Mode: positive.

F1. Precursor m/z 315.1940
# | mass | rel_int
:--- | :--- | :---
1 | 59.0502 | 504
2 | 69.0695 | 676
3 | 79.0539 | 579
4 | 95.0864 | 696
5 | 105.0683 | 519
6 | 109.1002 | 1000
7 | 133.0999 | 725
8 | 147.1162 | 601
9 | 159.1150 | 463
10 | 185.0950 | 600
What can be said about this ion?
The ion is C20H27O3+. Elutes at 13.3 min.

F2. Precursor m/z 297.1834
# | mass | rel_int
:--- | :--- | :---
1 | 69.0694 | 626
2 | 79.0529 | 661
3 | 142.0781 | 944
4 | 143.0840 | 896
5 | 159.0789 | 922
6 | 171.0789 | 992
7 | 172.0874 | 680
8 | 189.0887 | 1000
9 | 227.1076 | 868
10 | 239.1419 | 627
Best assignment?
Ion formula probably C20H25O2+. Elutes at 13.3 min.

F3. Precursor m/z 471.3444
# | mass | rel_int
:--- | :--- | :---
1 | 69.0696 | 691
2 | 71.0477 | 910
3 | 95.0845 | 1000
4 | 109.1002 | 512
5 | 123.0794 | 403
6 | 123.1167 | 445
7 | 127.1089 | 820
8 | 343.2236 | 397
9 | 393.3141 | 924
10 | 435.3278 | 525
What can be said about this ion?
Ion formula probably C30H47O4+. Elutes at 13.3 min.

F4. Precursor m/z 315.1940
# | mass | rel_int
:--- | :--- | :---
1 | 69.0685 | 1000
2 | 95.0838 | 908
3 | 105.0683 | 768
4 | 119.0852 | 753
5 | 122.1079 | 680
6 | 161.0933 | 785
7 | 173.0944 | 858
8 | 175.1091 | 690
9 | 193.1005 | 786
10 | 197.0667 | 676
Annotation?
Ion formula probably C20H27O3+. Some main peaks are unassigned, so the spectrum may be mixed. Elutes at 13.4 min.

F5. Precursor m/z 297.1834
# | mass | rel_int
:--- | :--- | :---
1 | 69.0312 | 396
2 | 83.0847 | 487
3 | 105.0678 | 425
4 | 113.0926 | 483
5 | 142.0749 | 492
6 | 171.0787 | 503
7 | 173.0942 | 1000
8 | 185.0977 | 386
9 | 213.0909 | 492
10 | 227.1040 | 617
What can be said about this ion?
Ion formula probably C20H25O2+. Some main peaks are unassigned, so the spectrum may be mixed. Elutes at 13.4 min.

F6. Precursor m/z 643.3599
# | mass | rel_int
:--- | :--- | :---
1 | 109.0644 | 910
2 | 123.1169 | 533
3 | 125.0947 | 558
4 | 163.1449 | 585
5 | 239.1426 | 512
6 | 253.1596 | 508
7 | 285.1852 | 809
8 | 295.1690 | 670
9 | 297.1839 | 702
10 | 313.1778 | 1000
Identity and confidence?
Low-mass fragments fit 123.1169 C9H15+. No confident formula. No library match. Elutes at 13.4 min.

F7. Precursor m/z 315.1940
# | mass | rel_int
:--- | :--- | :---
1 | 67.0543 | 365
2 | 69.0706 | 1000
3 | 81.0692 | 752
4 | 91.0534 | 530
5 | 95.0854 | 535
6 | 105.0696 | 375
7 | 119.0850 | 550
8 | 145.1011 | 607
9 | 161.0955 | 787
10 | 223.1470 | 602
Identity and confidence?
Likely formula C20H26O3 ([M+H]+, ion C20H27O3+). Elutes at 13.4 min.
Fragment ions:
- 67.0543 C5H7+
- 69.0706 C5H9+
- 81.0692 C6H9+
- 91.0534 C7H7+
- 95.0854 C7H11+
- 105.0696 C8H9+
- 119.0850 C9H11+
- 145.1011 C11H13+
- 161.0955 C11H13O+
Chance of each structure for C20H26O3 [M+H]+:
- 4-Oxoretinoic acid, CC(C=CC1=C(C)C(=O)CCC1(C)C)=CC=CC(C)=CC(=O)O (29%)
- Momilactone A, C=CC1(C)CCC2C(=CC3OC(=O)C4(C)C(=O)CCC2(C)C34)C1 (3%)
- none of these (68%)

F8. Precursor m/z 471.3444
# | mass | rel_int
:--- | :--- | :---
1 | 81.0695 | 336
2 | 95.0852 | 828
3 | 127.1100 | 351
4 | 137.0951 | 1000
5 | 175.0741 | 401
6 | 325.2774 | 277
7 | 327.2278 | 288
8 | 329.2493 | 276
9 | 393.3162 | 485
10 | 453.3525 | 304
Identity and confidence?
Ion formula probably C30H47O4+. Elutes at 13.4 min.

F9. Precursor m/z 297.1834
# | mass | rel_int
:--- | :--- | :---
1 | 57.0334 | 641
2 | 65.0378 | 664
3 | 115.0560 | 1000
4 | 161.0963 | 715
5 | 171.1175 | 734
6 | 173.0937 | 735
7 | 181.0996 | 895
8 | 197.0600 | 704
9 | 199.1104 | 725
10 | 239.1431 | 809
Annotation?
Ion formula probably C20H25O2+. Elutes at 13.4 min.

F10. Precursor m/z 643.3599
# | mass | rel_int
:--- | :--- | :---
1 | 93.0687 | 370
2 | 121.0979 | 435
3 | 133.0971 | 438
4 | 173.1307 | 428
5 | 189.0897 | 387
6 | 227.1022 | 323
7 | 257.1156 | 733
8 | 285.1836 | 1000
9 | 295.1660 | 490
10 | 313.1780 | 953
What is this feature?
Low-mass fragments fit 133.0971 C5H13N2O2+. No confident formula. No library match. Elutes at 13.4 min.

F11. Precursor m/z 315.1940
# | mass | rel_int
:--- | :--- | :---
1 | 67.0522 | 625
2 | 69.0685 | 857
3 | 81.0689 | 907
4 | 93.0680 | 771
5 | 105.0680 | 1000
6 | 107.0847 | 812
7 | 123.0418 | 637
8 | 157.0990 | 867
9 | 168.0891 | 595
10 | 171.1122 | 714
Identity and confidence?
The ion is C20H27O3+. Some main peaks are unassigned, so the spectrum may be mixed. Elutes at 13.4 min.

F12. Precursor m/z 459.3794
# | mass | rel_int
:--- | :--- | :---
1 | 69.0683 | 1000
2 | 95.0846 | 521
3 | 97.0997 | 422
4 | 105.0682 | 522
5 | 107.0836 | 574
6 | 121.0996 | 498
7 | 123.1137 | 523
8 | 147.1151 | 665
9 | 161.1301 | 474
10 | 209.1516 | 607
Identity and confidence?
Ion formula probably C30H51O3+. Some main peaks are unassigned, so the spectrum may be mixed. Elutes at 13.4 min.

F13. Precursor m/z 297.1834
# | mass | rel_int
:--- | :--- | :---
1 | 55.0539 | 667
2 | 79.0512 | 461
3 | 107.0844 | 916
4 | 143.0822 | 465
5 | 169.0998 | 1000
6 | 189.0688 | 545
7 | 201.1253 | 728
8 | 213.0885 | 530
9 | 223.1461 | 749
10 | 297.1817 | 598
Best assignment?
Low-mass fragments fit 55.0539 C4H7+. No confident formula. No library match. Elutes at 13.4 min.

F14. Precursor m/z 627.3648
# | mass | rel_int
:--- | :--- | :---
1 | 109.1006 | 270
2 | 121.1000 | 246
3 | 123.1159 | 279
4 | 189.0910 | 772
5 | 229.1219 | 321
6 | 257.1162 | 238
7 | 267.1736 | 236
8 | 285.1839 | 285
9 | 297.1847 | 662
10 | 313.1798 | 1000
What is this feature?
Likely formula C40H50O6 ([M+H]+, ion C40H51O6+). Elutes at 13.4 min.
Fragment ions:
- 109.1006 C8H13+
- 123.1159 C9H15+
- 189.0910 C12H13O2+
- 229.1219 C15H17O2+
- 257.1162 C16H17O3+
- 267.1736 C19H23O+
- 285.1839 C19H25O2+
- 297.1847 C20H25O2+
- 313.1798 C20H25O3+

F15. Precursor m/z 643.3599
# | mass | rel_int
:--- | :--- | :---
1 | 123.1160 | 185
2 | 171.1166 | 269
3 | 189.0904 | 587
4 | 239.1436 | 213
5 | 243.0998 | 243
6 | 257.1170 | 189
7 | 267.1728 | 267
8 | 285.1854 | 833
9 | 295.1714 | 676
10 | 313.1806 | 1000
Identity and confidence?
Low-mass fragments fit 171.1166 C13H15+. No confident formula. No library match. Elutes at 13.4 min.

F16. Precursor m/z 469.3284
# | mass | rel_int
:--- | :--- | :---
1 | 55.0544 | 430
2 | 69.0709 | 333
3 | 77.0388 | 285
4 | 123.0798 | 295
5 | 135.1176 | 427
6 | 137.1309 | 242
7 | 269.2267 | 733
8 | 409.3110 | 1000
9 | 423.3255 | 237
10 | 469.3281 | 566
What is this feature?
Neutral losses: CH2O2 to 423.3255. Low-mass fragments fit 135.1176 C10H15+, 77.0388 C6H5+, 55.0544 C4H7+. No confident formula. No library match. Elutes at 13.4 min.

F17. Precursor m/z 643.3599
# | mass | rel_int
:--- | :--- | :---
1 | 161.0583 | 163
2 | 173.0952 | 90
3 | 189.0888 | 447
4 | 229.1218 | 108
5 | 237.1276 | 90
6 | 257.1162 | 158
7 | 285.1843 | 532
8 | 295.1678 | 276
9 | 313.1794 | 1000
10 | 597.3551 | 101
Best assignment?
Ion formula probably C40H51O7+. Elutes at 13.4 min.
Fragment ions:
- 173.0952 C12H13O+
- 229.1218 C15H17O2+
- 237.1276 C17H17O+
- 257.1162 C16H17O3+
- 285.1843 C19H25O2+
- 313.1794 C20H25O3+
- 597.3551 C39H49O5+ loss of CH2O2

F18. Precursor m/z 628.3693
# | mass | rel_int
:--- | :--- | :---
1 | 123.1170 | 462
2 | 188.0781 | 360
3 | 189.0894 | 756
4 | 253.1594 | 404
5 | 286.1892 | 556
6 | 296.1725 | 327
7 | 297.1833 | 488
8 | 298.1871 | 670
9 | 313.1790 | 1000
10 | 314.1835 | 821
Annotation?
The ion is C40H51O6+. What was isolated is the M+1 isotope of that ion. Elutes at 13.4 min.

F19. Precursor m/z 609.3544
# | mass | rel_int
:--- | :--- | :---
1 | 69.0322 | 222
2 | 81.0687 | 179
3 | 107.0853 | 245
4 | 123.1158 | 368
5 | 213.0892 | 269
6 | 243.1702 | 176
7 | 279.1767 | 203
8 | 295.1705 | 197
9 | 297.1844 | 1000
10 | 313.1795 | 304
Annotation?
The ion is C40H49O5+. Another ion of the same compound would help confirm this. Elutes at 13.4 min.

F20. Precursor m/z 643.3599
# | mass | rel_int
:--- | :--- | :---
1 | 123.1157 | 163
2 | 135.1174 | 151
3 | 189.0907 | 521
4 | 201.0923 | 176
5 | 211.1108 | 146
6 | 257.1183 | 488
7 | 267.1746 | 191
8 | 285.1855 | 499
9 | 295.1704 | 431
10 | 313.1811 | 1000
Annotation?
Low-mass fragments fit 135.1174 C10H15+. No confident formula. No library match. Elutes at 13.4 min.

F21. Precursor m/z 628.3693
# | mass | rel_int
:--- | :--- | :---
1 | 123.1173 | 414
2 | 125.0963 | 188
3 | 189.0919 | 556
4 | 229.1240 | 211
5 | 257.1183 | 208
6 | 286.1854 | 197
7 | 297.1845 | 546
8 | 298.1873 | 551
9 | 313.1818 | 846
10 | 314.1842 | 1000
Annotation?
The ion is C40H51O6+. What was isolated is the M+1 isotope of that ion. Elutes at 13.4 min.

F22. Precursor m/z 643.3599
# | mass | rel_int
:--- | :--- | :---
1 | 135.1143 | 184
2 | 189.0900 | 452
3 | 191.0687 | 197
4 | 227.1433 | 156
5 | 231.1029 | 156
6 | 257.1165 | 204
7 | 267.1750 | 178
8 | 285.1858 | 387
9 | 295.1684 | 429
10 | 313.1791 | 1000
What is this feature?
No confident formula. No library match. Elutes at 13.5 min.

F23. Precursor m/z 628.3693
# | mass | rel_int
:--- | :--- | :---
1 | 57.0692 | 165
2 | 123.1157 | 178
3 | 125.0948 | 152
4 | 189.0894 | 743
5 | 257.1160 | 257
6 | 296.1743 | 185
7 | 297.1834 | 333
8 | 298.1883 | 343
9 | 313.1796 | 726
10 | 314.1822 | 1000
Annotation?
The ion is C40H51O6+. What was isolated is the M+1 isotope of that ion. Elutes at 13.5 min.

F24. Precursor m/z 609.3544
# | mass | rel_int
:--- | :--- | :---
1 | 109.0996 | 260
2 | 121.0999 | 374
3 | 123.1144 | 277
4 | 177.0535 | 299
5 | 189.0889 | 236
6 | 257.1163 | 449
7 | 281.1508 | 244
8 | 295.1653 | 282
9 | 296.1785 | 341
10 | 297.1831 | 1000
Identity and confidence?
The ion is C40H49O5+. Another ion of the same compound would help confirm this. Elutes at 13.5 min.

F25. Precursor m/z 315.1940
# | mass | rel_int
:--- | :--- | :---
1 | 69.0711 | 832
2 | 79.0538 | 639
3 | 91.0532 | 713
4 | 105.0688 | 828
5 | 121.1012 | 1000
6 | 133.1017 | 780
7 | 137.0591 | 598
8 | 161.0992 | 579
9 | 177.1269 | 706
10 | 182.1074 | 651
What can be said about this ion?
The ion is C20H27O3+. Elutes at 13.5 min.

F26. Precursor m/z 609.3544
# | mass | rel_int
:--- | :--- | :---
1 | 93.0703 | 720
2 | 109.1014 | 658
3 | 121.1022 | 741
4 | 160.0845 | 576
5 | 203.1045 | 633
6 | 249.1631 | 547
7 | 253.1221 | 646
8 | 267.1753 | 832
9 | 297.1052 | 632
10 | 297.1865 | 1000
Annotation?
The ion is C40H49O5+. Another ion of the same compound would help confirm this. Elutes at 13.5 min.

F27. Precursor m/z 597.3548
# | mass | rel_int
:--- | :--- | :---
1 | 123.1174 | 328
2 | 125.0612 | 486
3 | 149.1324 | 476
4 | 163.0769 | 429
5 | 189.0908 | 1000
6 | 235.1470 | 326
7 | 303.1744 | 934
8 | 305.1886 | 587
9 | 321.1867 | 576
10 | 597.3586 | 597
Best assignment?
Low-mass fragments fit 149.1324 C11H17+, 123.1174 C9H15+. No confident formula. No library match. Elutes at 13.5 min.

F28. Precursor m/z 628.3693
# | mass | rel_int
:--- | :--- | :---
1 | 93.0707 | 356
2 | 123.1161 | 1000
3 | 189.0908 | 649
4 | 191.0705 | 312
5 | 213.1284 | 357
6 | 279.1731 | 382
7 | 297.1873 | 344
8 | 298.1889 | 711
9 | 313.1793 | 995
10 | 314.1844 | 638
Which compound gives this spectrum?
The ion is C40H51O6+. What was isolated is the M+1 isotope of that ion. Elutes at 13.5 min.

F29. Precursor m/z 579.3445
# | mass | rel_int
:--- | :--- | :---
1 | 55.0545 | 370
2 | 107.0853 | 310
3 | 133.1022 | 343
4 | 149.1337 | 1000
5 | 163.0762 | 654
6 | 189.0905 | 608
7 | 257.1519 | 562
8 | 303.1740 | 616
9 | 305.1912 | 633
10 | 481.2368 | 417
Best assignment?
Low-mass fragments fit 107.0853 C8H11+, 55.0545 C4H7+. No confident formula. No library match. Elutes at 13.5 min.

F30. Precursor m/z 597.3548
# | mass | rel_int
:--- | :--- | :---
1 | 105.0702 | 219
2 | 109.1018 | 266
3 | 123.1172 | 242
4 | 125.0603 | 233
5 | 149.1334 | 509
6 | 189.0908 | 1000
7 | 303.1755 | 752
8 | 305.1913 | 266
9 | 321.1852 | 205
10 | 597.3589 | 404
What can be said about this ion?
Low-mass fragments fit 125.0603 C7H9O2+, 123.1172 C9H15+, 109.1018 C8H13+, 105.0702 C8H9+. No confident formula. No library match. Elutes at 13.5 min.

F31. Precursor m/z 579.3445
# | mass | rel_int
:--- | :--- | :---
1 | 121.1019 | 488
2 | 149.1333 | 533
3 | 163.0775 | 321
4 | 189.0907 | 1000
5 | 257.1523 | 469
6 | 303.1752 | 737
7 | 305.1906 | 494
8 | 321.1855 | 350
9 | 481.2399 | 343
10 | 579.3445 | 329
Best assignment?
No confident formula. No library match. Elutes at 13.5 min.

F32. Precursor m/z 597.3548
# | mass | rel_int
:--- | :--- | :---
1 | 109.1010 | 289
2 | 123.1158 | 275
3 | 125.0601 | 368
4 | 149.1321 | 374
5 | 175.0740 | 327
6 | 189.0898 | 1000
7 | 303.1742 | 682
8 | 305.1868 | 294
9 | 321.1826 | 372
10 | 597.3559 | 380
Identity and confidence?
Low-mass fragments fit 149.1321 C11H17+, 125.0601 C7H9O2+, 109.1010 C8H13+. No confident formula. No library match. Elutes at 13.6 min.

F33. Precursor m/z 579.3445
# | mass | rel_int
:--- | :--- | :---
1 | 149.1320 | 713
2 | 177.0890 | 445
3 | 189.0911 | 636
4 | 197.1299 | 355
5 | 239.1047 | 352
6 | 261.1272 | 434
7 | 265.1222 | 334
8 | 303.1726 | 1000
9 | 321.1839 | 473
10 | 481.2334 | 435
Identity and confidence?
Low-mass fragments fit 149.1320 C11H17+. No confident formula. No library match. Elutes at 13.6 min.

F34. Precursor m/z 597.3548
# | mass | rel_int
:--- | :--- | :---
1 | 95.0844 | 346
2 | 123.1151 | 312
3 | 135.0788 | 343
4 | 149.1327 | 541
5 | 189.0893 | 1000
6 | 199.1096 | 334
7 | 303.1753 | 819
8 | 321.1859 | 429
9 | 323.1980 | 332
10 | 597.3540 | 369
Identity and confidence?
Low-mass fragments fit 149.1327 C11H17+. No confident formula. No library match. Elutes at 13.6 min.

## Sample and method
Organism: Sandwithia guyanensis
Acquired on: 6520 Quadrupole Time-of-Flight LC/MS
Preparation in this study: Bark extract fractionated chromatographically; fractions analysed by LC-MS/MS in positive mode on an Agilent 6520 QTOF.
This injection: fraction: F5; material: bark
Title: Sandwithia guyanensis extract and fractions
